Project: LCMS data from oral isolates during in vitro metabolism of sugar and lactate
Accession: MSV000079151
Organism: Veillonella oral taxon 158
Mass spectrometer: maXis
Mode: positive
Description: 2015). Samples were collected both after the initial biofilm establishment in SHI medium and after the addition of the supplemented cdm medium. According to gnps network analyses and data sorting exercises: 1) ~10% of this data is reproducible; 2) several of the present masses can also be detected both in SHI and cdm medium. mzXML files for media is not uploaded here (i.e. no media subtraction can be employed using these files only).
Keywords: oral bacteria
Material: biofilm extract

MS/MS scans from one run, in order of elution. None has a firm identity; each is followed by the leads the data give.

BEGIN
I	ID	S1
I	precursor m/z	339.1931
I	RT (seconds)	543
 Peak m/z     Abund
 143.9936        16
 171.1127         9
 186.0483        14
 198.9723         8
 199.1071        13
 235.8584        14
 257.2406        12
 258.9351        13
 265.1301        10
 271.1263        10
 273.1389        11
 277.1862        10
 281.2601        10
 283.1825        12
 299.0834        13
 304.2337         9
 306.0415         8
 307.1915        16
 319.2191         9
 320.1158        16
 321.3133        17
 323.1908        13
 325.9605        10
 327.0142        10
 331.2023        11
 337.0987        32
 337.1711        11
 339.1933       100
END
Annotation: Mass differences fit C5H8 to 271.1263. No confident formula. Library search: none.

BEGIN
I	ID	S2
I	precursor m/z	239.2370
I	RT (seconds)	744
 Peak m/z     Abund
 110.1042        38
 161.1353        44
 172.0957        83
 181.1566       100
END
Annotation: Best ion formula, uncertain: C16H31O+. A better scan would help confirm this. Some main peaks are unassigned, so the spectrum may be mixed.

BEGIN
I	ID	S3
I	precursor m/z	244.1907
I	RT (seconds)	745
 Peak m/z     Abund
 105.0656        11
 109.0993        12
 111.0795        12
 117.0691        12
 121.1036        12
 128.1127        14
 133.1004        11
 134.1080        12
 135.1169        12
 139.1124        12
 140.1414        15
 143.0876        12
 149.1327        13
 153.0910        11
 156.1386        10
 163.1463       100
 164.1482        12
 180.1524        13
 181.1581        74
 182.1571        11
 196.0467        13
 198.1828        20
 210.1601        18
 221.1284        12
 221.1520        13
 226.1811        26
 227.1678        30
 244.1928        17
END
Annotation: Best ion formula, uncertain: C13H26NO3+.
Fragment ions: 109.0993 = C8H13+ | 111.0795 = C7H11O+ | 117.0691 = C9H9+ | 133.1004 = C10H13+ | 135.1169 = C10H15+ | 139.1124 = C9H15O+ | 149.1327 = C11H17+ (loss of C2H9NO3) | 156.1386 = C9H18NO+ (loss of C4H8O2) | 163.1463 = C12H19+ (loss of CH7NO3) | 181.1581 = C12H21O+ (loss of CH5NO2) | 198.1828 = C12H24NO+ (loss of CH2O2) | 226.1811 = C13H24NO2+ (loss of H2O) | 244.1928 = C13H26NO3+ precursor

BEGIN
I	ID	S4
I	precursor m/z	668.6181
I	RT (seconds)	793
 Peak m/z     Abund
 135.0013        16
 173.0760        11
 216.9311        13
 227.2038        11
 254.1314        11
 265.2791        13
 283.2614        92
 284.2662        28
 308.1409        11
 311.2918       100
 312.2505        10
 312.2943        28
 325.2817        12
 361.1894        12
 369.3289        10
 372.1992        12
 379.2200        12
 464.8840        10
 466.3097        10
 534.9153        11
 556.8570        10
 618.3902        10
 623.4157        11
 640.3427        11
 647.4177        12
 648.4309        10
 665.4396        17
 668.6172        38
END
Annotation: Best ion formula, uncertain: C41H82NO5+.

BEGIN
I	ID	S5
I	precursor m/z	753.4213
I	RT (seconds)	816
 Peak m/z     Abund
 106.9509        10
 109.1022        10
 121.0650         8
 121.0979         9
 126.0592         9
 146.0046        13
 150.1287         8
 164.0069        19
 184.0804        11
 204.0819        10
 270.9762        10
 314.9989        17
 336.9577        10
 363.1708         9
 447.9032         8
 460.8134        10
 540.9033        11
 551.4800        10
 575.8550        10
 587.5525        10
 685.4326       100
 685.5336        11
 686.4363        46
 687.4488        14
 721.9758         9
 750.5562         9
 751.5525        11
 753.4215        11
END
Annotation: Low-mass fragments fit 150.1287 C10H16N+, 109.1022 C8H13+. No confident formula. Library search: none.

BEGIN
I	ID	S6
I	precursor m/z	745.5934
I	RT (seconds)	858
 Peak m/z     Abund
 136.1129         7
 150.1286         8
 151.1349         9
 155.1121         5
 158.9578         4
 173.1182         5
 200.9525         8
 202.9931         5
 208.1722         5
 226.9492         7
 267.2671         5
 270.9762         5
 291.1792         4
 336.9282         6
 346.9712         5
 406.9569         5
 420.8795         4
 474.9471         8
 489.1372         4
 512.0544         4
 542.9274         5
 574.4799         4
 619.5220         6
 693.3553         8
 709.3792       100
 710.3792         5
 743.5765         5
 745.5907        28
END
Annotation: Low-mass fragments fit 150.1286 C10H16N+, 136.1129 C9H14N+. No confident formula. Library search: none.

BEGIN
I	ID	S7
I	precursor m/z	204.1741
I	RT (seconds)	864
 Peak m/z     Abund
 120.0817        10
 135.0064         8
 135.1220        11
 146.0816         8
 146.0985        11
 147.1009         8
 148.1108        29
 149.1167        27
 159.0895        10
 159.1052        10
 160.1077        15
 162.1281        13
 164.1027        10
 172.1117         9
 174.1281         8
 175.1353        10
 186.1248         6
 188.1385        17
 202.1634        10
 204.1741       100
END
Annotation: Best ion formula, uncertain: C14H22N+.
